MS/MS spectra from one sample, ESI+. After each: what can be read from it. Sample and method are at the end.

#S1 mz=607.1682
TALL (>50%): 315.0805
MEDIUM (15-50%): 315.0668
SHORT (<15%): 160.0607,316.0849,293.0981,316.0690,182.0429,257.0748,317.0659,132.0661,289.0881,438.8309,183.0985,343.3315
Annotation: Ranked ion formulas (unconfirmed): C29H27N4O11+ (79% of fragment height). Small ions: 160.0607 C6H10NO4+. Retention 0.9 min.

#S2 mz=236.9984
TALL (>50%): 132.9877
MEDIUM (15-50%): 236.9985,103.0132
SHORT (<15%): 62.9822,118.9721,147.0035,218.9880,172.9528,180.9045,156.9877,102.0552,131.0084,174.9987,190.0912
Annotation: Likely inorganic or metal-containing ion. Estimated probability 0.80. Retention 0.8 min.

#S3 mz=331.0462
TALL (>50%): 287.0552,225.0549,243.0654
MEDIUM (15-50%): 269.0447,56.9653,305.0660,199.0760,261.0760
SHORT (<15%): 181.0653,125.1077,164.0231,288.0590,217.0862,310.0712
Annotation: Ranked ion formulas (unconfirmed): C16H11O8+ (53% of fragment height). Small ions: 125.1077 C7H13N2+. Retention 1.2 min.

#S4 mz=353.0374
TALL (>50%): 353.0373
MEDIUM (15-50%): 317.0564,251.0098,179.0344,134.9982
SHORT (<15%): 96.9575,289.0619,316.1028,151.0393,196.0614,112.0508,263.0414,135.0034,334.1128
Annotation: Small ions: 112.0508 C4H6N3O+. Retention 0.9 min.

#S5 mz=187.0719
TALL (>50%): 102.0551 [C4H8NO2+ loss of C3H3NO2],187.0719 [C7H11N2O4+ precursor]
MEDIUM (15-50%): 56.0500 [C3H6N+]
SHORT (<15%): 58.0657 [C3H8N+],143.0819 [C6H11N2O2+ loss of CO2],70.0655 [C4H8N+],114.0553 [C5H8NO2+ loss of C2H3NO2],130.0742,132.0659,160.0607,145.0975,130.0503,84.0684
Annotation: Best ion formula, uncertain: C7H11N2O4+. Estimated probability 0.60. Retention 1.7 min.
Possible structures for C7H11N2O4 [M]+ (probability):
  O=C(O)C[N+]1(CC(=O)O)C=NCC1: 11%
  other: 89%

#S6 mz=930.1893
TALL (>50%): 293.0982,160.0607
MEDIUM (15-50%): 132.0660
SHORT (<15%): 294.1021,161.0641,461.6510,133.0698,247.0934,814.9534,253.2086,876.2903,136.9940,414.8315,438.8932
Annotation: Small ions: 160.0607 C6H10NO4+, 132.0660 C5H10NO3+. Retention 1.6 min.

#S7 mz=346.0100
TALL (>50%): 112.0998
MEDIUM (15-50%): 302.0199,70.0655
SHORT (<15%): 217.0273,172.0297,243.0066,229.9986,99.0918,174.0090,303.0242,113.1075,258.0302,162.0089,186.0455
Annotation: Mass differences fit CO2 to 302.0199. Small ions: 113.1075 C6H13N2+, 99.0918 C5H11N2+, 70.0655 C4H8N+. Retention 0.9 min.

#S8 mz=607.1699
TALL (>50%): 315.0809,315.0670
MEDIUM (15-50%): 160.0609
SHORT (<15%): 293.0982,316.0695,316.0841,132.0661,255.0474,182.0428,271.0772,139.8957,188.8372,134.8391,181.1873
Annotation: Ranked ion formulas (unconfirmed): C32H28N2NaO9+ (74% of fragment height). Small ions: 160.0609 C6H10NO4+, 132.0661 C5H10NO3+. Retention 1.5 min.

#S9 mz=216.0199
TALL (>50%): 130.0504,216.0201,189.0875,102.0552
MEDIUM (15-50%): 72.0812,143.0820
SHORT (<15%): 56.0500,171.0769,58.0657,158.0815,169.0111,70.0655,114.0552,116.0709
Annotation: Best ion formula, uncertain: C6H8NaO7+. The selected precursor is its M+1 isotope peak. Retention 0.9 min.

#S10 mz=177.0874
TALL (>50%): 102.0552 [C4H8NO2+ (*CCNCC(=O)O)]
MEDIUM (15-50%): 56.0501 [C3H6N+]
SHORT (<15%): 177.0875 [C6H13N2O4+ precursor],131.0821 [C5H11N2O2+ loss of CH2O2],159.0768 [C6H11N2O3+ loss of H2O],160.0608 [C6H10NO4+ loss of NH3],132.0660 [C5H10NO3+ loss of CH3NO],103.0586
Annotation: Likely Ethylenediaminediacetic acid, O=C(O)CNCCNCC(=O)O (C6H12N2O4, [M+H]+). Likely class: Carboxylic acids and derivatives. Estimated probability 0.72. Retention 0.9 min.
Possible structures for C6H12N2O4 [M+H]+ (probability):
  Ethylenediaminediacetic acid, O=C(O)CNCCNCC(=O)O: 72%
  2-[2-aminoethyl(carboxymethyl)amino]acetic acid, NCCN(CC(=O)O)CC(=O)O: 11%
  other: 17%

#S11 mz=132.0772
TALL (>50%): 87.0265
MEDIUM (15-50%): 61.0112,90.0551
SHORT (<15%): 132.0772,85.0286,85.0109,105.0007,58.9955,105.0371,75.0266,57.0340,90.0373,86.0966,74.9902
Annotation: Ion formula C4H10N3O2+; adduct and structure open. Some main peaks are unassigned, so the spectrum may be mixed. Retention 0.9 min.

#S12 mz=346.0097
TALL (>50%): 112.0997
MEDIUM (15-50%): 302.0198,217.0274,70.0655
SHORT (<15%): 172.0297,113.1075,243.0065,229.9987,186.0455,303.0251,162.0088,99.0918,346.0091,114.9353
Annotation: Mass differences fit CO2 to 302.0198. Small ions: 113.1075 C6H13N2+, 99.0918 C5H11N2+, 70.0655 C4H8N+. Retention 1.3 min.

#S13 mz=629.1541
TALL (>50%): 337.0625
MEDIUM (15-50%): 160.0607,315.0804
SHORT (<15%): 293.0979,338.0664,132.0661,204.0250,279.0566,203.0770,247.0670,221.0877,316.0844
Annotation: Small ions: 160.0607 C6H10NO4+, 132.0661 C5H10NO3+. Retention 0.9 min.

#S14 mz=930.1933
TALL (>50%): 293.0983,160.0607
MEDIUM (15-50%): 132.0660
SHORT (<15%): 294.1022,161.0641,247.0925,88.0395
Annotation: Small ions: 160.0607 C6H10NO4+, 132.0660 C5H10NO3+. Retention 1.1 min.

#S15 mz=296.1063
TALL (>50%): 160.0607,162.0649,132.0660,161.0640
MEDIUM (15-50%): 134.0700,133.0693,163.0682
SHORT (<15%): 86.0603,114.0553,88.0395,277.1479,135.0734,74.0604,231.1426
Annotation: Small ions: 132.0660 C5H10NO3+, 114.0553 C5H8NO2+, 88.0395 C3H6NO2+, 86.0603 C4H8NO+, 74.0604 C3H8NO+. Retention 1.0 min.

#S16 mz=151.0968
TALL (>50%): 89.0599 [C4H9O2+ (*CCOCCO)]
SHORT (<15%): 128.0196,100.0245,90.0632,151.0968 [C6H15O4+ precursor],105.0035,107.0704,130.0867,110.0089
Annotation: Likely Triethylene glycol, OCCOCCOCCO (C6H14O4, [M+H]+). Likely class: Organooxygen compounds. Estimated probability 0.79. Retention 1.1 min.
Possible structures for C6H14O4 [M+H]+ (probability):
  Triethylene glycol, OCCOCCOCCO: 79%
  other: 21%

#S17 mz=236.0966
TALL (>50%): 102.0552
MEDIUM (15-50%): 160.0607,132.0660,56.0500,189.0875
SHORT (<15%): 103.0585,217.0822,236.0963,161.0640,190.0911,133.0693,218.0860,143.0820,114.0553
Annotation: Tentatively Ethylenediaminetriacetic acid, O=C(O)CNCCN(CC(=O)O)CC(=O)O (C8H14N2O6, [M+H]+). Likely class: Carboxylic acids and derivatives. The selected precursor is its M+1 isotope peak. Estimated probability 0.64. Retention 1.4 min.

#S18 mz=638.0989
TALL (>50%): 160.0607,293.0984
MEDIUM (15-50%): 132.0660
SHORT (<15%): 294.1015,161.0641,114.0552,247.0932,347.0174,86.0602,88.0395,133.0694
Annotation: Small ions: 160.0607 C6H10NO4+, 132.0660 C5H10NO3+. Retention 0.9 min.

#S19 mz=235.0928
TALL (>50%): 102.0552 [C4H8NO2+ (*CCNCC(=O)O)]
MEDIUM (15-50%): 160.0607 [C6H10NO4+ (*CCN(CC(=O)O)CC(=O)O)],235.0927 [C8H15N2O6+ precursor],132.0660 [C5H10NO3+],189.0875 [C7H13N2O4+ loss of CH2O2],56.0500 [C3H6N+],217.0822 [C8H13N2O5+ loss of H2O]
SHORT (<15%): 103.0585,132.9877 [C2HN2O5+],114.0554,143.0819,88.0395,86.0602,161.0638
Annotation: Likely Ethylenediaminetriacetic acid, O=C(O)CNCCN(CC(=O)O)CC(=O)O (C8H14N2O6, [M+H]+). Likely class: Carboxylic acids and derivatives. Estimated probability 0.71. Retention 0.9 min.
Possible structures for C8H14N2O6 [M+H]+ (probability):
  Ethylenediaminetriacetic acid, O=C(O)CNCCN(CC(=O)O)CC(=O)O: 71%
  other: 29%

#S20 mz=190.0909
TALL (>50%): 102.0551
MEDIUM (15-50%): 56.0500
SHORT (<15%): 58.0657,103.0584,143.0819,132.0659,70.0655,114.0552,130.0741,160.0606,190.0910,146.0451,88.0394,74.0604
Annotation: Tentatively 2-[3-(carboxymethyl)imidazolidin-1-yl]acetic acid, O=C(O)CN1CCN(CC(=O)O)C1 (C7H12N2O4, [M+H]+). Likely class: Carboxylic acids and derivatives. The selected precursor is its M+1 isotope peak. Estimated probability 0.57. Retention 1.2 min.

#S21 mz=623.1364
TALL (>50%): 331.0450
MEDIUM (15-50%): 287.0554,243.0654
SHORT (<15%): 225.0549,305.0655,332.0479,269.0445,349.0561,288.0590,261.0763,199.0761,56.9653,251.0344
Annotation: Ranked ion formulas (unconfirmed): C26H27N2O16+ (90% of fragment height). Retention 1.0 min.

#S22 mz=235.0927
TALL (>50%): 102.0552 [C4H8NO2+ (*CCNCC(=O)O)]
MEDIUM (15-50%): 160.0607 [C6H10NO4+ (*CCN(CC(=O)O)CC(=O)O)],132.0660 [C5H10NO3+],235.0928 [C8H15N2O6+ precursor],56.0500 [C3H6N+],189.0876 [C7H13N2O4+ loss of CH2O2],217.0823 [C8H13N2O5+ loss of H2O]
SHORT (<15%): 103.0585,88.0395,143.0820,161.0639,114.0553,86.0602,171.0768
Annotation: Likely Ethylenediaminetriacetic acid, O=C(O)CNCCN(CC(=O)O)CC(=O)O (C8H14N2O6, [M+H]+). Likely class: Carboxylic acids and derivatives. Estimated probability 0.71. Retention 1.6 min.
Possible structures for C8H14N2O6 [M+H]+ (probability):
  Ethylenediaminetriacetic acid, O=C(O)CNCCN(CC(=O)O)CC(=O)O: 71%
  other: 29%

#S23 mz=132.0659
TALL (>50%): 102.0552 [C4H8NO2+ loss of CH2O],86.0966,74.0604 [C3H8NO+ loss of C2H2O2],56.0500 [C3H6N+ loss of C2H4O3]
MEDIUM (15-50%): 85.0762,88.0395 [C3H6NO2+ loss of C2H4O],86.0602 [C4H8NO+ loss of CH2O2],132.0660 [C5H10NO3+ precursor],90.0551 [C3H8NO2+ loss of C2H2O],58.0656 [C3H8N+ loss of C2H2O3],72.0685
SHORT (<15%): 60.0449 [C2H6NO+ loss of C3H4O2],103.0585,114.0553 [C5H8NO2+ loss of H2O]
Annotation: Best ion formula, uncertain: C5H10NO3+. Estimated probability 0.60. Retention 1.3 min.

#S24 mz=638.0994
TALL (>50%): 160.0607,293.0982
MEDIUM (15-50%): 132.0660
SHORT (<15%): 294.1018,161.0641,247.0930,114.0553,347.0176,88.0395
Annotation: Small ions: 160.0607 C6H10NO4+, 132.0660 C5H10NO3+. Retention 1.3 min.

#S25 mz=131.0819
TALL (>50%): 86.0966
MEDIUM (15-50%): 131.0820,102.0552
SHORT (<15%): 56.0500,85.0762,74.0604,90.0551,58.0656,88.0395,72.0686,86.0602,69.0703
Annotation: C5H11N2O2+; most likely C5H10N2O2 as [M+H]+. No structure assigned. Some main peaks are unassigned, so the spectrum may be mixed. Retention 1.0 min.

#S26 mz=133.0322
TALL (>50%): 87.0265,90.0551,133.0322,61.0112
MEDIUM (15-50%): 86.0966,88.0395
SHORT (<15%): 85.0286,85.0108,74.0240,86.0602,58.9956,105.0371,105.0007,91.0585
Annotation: Mass differences fit CH2O2 to 87.0265, CH4S to 85.0286. Small ions: 85.0286 C4H5O2+. Retention 0.9 min.

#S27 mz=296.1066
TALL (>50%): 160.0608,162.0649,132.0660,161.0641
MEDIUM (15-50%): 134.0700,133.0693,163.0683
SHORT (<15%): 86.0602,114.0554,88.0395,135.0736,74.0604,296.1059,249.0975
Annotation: Small ions: 132.0660 C5H10NO3+, 114.0554 C5H8NO2+, 88.0395 C3H6NO2+, 86.0602 C4H8NO+, 74.0604 C3H8NO+. Retention 1.5 min.

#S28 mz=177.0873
TALL (>50%): 102.0552 [C4H8NO2+ (*CCNCC(=O)O)]
MEDIUM (15-50%): 56.0500 [C3H6N+]
SHORT (<15%): 177.0874 [C6H13N2O4+ precursor],131.0819 [C5H11N2O2+ loss of CH2O2],103.0585,160.0607 [C6H10NO4+ loss of NH3],159.0767 [C6H11N2O3+ loss of H2O],132.0660
Annotation: Likely Ethylenediaminediacetic acid, O=C(O)CNCCNCC(=O)O (C6H12N2O4, [M+H]+). Likely class: Carboxylic acids and derivatives. Estimated probability 0.72. Retention 1.6 min.
Possible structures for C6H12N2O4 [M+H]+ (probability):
  Ethylenediaminediacetic acid, O=C(O)CNCCNCC(=O)O: 72%
  2-[2-aminoethyl(carboxymethyl)amino]acetic acid, NCCN(CC(=O)O)CC(=O)O: 11%
  other: 17%

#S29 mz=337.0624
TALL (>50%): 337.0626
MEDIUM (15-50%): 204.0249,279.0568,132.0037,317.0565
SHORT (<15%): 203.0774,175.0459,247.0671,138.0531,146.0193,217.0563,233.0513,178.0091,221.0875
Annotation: Mass differences fit HF to 317.0565. Retention 0.8 min.

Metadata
Organism: Rattus norvegicus
Acquired on: Q Exactive
Sample metadata: sex: female
Study: Nicotine Feeding Response Metabolomics
Accession: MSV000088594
